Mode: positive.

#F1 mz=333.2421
dominant [above 40% of base peak]: 255.2107 [C19H27+ (C2H6O3 lost)]
intermediate [10-40%]: 171.1162 [C13H15+ (C8H18O3 lost)]; 199.1469; 209.1156; 256.2165; 301.2158 [C20H29O2+ (CH4O lost)]
minor [below 10%]: 171.1622; 173.1376; 181.0996; 185.1346; 189.1621; 200.1499; 201.1632 [C15H21+ (C6H12O3 lost)]; 208.1076; 210.1206; 213.1661; 217.1217 [C14H17O2+ (C7H16O lost)]; 219.1330; 227.1823; 241.0606; 245.1172; 245.1564; 257.2212; 258.2247; 259.1639; 274.2363; 302.2265; 333.2443 [C21H33O3+ precursor]
Annotation: C21H33O3+; most likely C21H32O3 as [M+H]+. No structure assigned. This scan alone may not settle the call. Confidence 0.72. RT = 406 s

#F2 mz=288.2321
dominant [above 40% of base peak]: 189.1270 [C13H17O+ (C6H13N lost)]
intermediate [10-40%]: 190.1320; 288.2304 [C19H30NO+ precursor]
minor [below 10%]: 187.1445; 188.1368; 213.1624; 215.0532; 215.1360; 217.1313; 228.1463; 228.1810; 229.1025; 230.1592; 241.1359; 241.1981; 242.2452; 243.2052; 245.0988; 246.1861 [C16H24NO+ (C3H6 lost)]; 246.2147; 247.1817; 269.1925; 269.2263; 271.2081; 272.0847
Annotation: Tentative composition C19H30NO+. This scan alone may not settle the call. Confidence 0.73. RT = 399 s

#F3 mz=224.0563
dominant [above 40% of base peak]: 167.9936 [C7H6NS2+ (C4H8 lost)]; 169.9900
intermediate [10-40%]: 168.9964; 224.0577 [C11H14NS2+ precursor]
minor [below 10%]: 169.0217; 195.1097; 196.1128; 208.1430; 209.0174; 209.0377; 209.1248
Annotation: C11H14NS2+; most likely C11H13NS2 as [M+H]+. No structure assigned. Class: Benzothiazoles. This scan alone may not settle the call. Confidence 0.89. RT = 424 s.
Ranked candidates for C11H13NS2 [M+H]+: 17% 2-tert-butylsulfanyl-1,3-benzothiazole, CC(C)(C)Sc1nc2ccccc2s1; 5% Butylcaptax, CCCCSc1nc2ccccc2s1; 3% 2-butan-2-ylsulfanyl-1,3-benzothiazole, CCC(C)Sc1nc2ccccc2s1; 75% not listed

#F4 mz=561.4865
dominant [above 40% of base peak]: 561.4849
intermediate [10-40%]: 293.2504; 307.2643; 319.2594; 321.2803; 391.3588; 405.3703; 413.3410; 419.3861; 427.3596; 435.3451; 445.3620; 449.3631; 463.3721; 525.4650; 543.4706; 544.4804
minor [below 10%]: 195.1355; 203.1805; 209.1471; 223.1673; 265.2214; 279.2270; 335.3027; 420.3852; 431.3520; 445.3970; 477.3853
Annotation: Tentative composition C36H65O4+. RT = 415 s

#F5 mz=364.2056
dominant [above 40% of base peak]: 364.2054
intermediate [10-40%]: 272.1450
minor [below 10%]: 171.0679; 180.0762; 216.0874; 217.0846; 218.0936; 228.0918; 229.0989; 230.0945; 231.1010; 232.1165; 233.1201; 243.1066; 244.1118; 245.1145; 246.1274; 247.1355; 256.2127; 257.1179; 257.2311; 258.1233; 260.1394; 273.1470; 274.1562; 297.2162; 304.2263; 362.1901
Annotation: Tentative composition C27H26N+. This scan alone may not settle the call. RT = 427 s

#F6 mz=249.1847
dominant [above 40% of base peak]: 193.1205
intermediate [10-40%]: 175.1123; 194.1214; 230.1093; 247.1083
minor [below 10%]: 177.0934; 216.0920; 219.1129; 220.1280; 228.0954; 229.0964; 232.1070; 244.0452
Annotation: Ion formula C16H25O2+; adduct and structure open. This scan alone may not settle the call. RT = 397 s

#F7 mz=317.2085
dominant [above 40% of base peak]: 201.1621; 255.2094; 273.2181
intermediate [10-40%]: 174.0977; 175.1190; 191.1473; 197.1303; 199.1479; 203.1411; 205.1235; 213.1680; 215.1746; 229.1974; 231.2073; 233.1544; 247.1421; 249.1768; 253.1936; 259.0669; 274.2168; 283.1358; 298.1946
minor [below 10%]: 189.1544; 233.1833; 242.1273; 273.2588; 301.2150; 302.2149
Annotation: Tentative composition C18H30NaO3+. RT = 412 s

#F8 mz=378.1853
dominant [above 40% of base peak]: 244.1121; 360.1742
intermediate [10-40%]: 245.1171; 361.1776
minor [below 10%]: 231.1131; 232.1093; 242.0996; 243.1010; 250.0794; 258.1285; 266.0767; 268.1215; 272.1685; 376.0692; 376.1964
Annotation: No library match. Formula candidates: C17H33NO4PS+, score 0.24; C19H28N3O3S+, score 0.10. Mass differences fit H2O to 360.1742. RT = 418 s

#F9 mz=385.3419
dominant [above 40% of base peak]: 268.2992 [C18H38N+ (C4H7NO3 lost)]; 310.3115 [C20H40NO+ (C2H5NO2 lost)]
intermediate [10-40%]: 269.3028; 292.2983 [C20H38N+ (C2H7NO3 lost)]; 311.3103
minor [below 10%]: 191.1411; 236.2386; 264.2669; 270.2998; 282.3183; 293.2898; 294.2760; 324.3231; 325.3096 [C21H41O2+ (CH4N2O lost)]; 335.3130; 377.1493; 385.3386 [C22H45N2O3+ precursor]
Annotation: Tentative composition C22H45N2O3+. This scan alone may not settle the call. Confidence 0.80. RT = 430 s

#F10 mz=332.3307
dominant [above 40% of base peak]: 240.2677 [C16H34N+ (C7H8 lost)]; 332.3312 [C23H42N+ precursor]
intermediate [10-40%]: 241.2727
minor [below 10%]: 282.3147; 312.3271
Annotation: [M]+ of C23H42N; a weak lead is Benzyl-dimethyl-tetradecylammonium, CCCCCCCCCCCCCC[N+](C)(C)Cc1ccccc1 or something close to it. Class: Benzene and substituted derivatives. Confidence 0.64. RT = 426 s.
Ranked candidates for C23H42N [M]+: 64% Benzyl-dimethyl-tetradecylammonium, CCCCCCCCCCCCCC[N+](C)(C)Cc1ccccc1; 36% not listed

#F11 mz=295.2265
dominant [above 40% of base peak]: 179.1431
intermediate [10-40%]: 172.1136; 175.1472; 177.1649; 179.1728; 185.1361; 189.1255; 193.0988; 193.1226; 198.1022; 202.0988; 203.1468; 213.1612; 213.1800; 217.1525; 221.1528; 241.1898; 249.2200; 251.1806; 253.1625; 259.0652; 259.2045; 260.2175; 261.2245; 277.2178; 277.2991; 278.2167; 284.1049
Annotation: Ion formula C18H31O3+; adduct and structure open. Some main peaks are unassigned, so the spectrum may be mixed. RT = 405 s

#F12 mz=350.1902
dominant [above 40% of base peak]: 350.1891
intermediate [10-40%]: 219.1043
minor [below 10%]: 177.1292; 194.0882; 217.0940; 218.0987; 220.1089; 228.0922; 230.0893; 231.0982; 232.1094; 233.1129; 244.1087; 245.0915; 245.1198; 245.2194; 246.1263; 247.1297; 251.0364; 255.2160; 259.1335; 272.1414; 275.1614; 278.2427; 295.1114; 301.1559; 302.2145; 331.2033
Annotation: Tentative composition C26H24N+. RT = 409 s

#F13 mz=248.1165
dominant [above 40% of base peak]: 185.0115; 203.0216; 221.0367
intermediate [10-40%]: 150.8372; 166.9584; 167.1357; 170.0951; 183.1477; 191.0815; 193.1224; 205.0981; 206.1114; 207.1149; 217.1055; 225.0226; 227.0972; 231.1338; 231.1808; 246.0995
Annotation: Tentative composition C10H19ClN3O2+. This scan alone may not settle the call. Some main peaks are unassigned, so the spectrum may be mixed. RT = 410 s

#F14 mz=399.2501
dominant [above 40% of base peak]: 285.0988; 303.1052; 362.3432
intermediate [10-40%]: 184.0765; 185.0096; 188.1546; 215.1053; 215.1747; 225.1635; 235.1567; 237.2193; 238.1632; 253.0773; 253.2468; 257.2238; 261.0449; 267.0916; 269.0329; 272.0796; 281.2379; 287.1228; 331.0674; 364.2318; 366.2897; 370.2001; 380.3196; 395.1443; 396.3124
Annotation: Tentative composition C18H40O7P+. This scan alone may not settle the call. Some main peaks are unassigned, so the spectrum may be mixed. RT = 411 s

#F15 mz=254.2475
dominant [above 40% of base peak]: 172.1701 [C10H22NO+ (C6H10 lost)]
intermediate [10-40%]: 173.1732; 254.2470 [C16H32NO+ precursor]
minor [below 10%]: 165.0723; 172.2200; 173.1326; 181.0898; 182.1106; 187.1071; 192.0913; 192.1175; 197.1363; 199.1480; 220.0898; 237.0237; 247.1155
Annotation: Ion formula C16H32NO+; adduct and structure open. This scan alone may not settle the call. Confidence 0.97. RT = 423 s.
Ranked candidates for C16H31NO [M+H]+: 8% N-cyclohexyldecanamide, CCCCCCCCCC(=O)NC1CCCCC1; 3% N-(3-methylcyclopentyl)decanamide, CCCCCCCCCC(=O)NC1CCC(C)C1; 89% not listed

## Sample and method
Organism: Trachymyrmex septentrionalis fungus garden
MS platform: maXis
Study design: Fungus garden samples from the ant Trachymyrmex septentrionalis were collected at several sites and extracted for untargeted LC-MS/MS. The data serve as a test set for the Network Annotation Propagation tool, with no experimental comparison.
Material: fungus garden
Extract: dichloromethane/methanol
Method: C18 reversed phase, ESI, maXis Q-TOF
Dataset: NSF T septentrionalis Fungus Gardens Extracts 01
